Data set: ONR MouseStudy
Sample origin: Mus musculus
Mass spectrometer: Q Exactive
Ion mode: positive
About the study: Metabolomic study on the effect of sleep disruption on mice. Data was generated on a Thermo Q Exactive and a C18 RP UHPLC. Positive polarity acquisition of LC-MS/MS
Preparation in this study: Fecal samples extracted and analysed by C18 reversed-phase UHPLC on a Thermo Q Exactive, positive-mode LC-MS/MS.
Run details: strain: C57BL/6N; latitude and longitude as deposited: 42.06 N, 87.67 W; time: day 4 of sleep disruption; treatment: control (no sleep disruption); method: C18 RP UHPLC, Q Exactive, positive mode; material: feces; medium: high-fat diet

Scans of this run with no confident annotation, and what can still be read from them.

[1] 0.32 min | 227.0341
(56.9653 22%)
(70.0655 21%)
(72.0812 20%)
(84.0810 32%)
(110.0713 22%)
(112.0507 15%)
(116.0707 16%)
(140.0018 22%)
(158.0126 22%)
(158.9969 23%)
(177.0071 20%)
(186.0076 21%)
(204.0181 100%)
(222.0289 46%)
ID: Reads as calcium adduct ion (CaC7H11N2O4+). Estimated probability 0.62.

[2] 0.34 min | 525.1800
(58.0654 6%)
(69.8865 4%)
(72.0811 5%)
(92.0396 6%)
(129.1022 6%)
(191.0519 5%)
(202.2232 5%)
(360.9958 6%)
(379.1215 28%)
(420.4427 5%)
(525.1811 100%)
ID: Neutral losses: C6H10O4 to 379.1215. By mass alone: 72.0811 C4H10N+, 58.0654 C3H8N+. Ranked ion formulas (unconfirmed): C26H29N4O6S+ (65% of fragment height).

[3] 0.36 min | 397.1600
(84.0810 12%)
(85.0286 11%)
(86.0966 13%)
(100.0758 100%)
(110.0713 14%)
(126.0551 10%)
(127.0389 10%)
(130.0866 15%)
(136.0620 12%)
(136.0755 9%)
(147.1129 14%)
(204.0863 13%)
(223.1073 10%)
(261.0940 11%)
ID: By mass alone: 86.0966 C5H12N+, 85.0286 C4H5O2+, 84.0810 C5H10N+.
